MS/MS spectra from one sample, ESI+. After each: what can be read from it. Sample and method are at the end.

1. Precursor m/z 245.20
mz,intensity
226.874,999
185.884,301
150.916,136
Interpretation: Reads as inorganic or metal-containing ion. A better scan would help confirm this. Observed at 1.7 min.

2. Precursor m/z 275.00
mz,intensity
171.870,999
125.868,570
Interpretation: Reads as inorganic or metal-containing ion. A better scan would help confirm this. Observed at 1.6 min.

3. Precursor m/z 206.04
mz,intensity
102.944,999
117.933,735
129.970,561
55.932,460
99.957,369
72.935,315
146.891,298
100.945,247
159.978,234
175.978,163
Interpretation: Reads as inorganic or metal-containing ion. A better scan would help confirm this. Observed at 1.6 min.

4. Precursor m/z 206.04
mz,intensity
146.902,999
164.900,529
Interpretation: Reads as inorganic or metal-containing ion. A better scan would help confirm this. Observed at 1.7 min.

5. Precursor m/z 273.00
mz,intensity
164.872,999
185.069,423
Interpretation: Reads as inorganic or metal-containing ion. A better scan would help confirm this. Observed at 1.7 min.

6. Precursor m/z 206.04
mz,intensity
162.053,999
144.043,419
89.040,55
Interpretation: Reads as inorganic or metal-containing ion. A better scan would help confirm this. Observed at 1.7 min.

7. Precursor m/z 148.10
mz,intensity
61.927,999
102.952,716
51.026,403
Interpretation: Reads as inorganic or metal-containing ion. A better scan would help confirm this. Observed at 1.9 min.

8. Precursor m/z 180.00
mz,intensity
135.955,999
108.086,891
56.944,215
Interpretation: Reads as inorganic or metal-containing ion. A better scan would help confirm this. Observed at 1.8 min.

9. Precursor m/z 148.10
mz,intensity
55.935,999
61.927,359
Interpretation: Reads as inorganic or metal-containing ion. A better scan would help confirm this. Observed at 1.7 min.

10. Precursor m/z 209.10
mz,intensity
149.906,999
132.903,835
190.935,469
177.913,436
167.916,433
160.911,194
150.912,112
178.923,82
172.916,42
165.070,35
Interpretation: Reads as inorganic or metal-containing ion. Observed at 1.8 min.

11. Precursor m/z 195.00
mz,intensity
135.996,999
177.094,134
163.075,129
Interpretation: Reads as inorganic or metal-containing ion. A better scan would help confirm this. Observed at 1.8 min.

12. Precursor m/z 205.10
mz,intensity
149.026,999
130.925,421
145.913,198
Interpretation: Reads as inorganic or metal-containing ion. A better scan would help confirm this. Observed at 1.7 min.

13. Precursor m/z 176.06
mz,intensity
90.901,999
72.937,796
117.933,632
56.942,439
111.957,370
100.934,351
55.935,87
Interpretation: Reads as inorganic or metal-containing ion. A better scan would help confirm this. Observed at 1.8 min.

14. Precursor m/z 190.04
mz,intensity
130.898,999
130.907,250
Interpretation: Reads as inorganic or metal-containing ion. A better scan would help confirm this. Observed at 1.9 min.

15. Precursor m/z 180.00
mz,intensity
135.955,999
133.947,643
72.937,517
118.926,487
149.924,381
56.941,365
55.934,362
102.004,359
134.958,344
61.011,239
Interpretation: Reads as inorganic or metal-containing ion. Observed at 1.5 min.

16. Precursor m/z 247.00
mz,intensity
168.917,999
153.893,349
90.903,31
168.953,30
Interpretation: Reads as inorganic or metal-containing ion. Observed at 1.5 min.

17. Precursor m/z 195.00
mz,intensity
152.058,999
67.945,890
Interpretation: Reads as inorganic or metal-containing ion. A better scan would help confirm this. Observed at 1.8 min.

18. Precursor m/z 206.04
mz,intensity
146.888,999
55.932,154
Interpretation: Reads as inorganic or metal-containing ion. A better scan would help confirm this. The spectrum may be mixed. Observed at 1.6 min.

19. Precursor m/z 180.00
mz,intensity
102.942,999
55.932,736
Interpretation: Reads as inorganic or metal-containing ion. A better scan would help confirm this. Observed at 1.7 min.

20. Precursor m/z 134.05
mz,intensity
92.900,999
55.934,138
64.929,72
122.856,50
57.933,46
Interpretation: Reads as inorganic or metal-containing ion. Observed at 1.7 min.

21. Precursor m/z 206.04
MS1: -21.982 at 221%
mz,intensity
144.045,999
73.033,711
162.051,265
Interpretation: Reads as inorganic or metal-containing ion. A better scan would help confirm this. Observed at 1.7 min.

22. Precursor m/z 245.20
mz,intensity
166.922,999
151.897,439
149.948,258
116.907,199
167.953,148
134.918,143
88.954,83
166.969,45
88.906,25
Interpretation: Reads as inorganic or metal-containing ion. Observed at 1.5 min.

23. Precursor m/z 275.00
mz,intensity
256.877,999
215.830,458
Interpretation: Reads as inorganic or metal-containing ion. A better scan would help confirm this. Observed at 1.8 min.

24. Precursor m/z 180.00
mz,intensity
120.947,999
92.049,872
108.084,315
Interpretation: Reads as inorganic or metal-containing ion. A better scan would help confirm this. Observed at 1.8 min.

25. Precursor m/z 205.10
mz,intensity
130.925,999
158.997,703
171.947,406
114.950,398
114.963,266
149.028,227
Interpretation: Reads as inorganic or metal-containing ion. A better scan would help confirm this. Observed at 1.5 min.

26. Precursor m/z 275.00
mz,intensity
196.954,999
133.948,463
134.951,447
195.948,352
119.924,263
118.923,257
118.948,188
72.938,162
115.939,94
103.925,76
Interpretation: Reads as inorganic or metal-containing ion. The spectrum may be mixed. Observed at 1.5 min.

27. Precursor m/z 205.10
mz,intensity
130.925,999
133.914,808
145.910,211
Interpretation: Reads as inorganic or metal-containing ion. A better scan would help confirm this. Observed at 1.8 min.

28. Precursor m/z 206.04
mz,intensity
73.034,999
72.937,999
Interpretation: Reads as inorganic or metal-containing ion. A better scan would help confirm this. Observed at 1.9 min.

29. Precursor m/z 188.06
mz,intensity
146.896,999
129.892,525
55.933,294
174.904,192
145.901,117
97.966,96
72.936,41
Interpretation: Reads as inorganic or metal-containing ion. Observed at 1.6 min.

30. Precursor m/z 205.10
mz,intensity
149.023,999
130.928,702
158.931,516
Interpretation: Reads as inorganic or metal-containing ion. A better scan would help confirm this. Observed at 1.9 min.

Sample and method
Mass spectrometer: ABI Sciex 5600 TripleTOF
Study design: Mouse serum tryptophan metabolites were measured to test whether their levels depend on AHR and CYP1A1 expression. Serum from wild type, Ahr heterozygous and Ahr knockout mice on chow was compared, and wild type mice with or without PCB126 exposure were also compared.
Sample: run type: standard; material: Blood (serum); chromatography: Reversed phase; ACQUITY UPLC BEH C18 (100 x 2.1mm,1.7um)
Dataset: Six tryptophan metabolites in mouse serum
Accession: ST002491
